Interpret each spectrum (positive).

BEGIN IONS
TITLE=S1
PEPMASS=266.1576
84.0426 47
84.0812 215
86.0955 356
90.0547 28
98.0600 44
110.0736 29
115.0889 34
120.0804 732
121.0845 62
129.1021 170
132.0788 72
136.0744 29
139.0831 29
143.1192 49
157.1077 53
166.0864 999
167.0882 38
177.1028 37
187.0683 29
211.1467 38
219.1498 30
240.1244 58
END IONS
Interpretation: Best ion formula, uncertain: C14H21N2O3+. What was isolated is the M+1 isotope of that ion. Elutes at 90 s.

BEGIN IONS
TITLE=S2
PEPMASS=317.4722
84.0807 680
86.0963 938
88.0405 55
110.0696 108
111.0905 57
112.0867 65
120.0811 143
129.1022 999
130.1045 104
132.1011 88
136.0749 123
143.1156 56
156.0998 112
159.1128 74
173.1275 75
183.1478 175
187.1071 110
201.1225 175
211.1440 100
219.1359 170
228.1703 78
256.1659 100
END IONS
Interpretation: Fragments with one fitting formula: 86.0963 C5H12N+, 84.0807 C5H10N+. Possible markers: 86.0963 (leucine or isoleucine immonium), 84.0807 (lysine or pipecolate immonium). Elutes at 133 s.

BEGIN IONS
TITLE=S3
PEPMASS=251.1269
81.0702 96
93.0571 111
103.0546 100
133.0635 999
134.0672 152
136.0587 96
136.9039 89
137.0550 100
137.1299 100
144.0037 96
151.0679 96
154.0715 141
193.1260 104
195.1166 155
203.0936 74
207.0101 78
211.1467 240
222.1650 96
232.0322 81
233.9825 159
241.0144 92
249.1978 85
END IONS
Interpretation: Best ion formula, uncertain: C14H19O4+. Elutes at 281 s.

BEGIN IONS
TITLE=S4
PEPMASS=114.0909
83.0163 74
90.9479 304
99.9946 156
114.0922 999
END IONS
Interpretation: Best ion formula, uncertain: C6H12NO+. Elutes at 283 s.

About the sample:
Organism listed for the study: Homo sapiens
Acquired on: maXis
Run details: medium: reinforced clostridial medium; extract: SPE, 100% methanol elution; strain: Streptococcus sobrinus W1703; method: C18 reverse phase, positive ESI, maXis Impact HD; setting: aerobic; material: culture supernatant
Title: HMP cultures full set
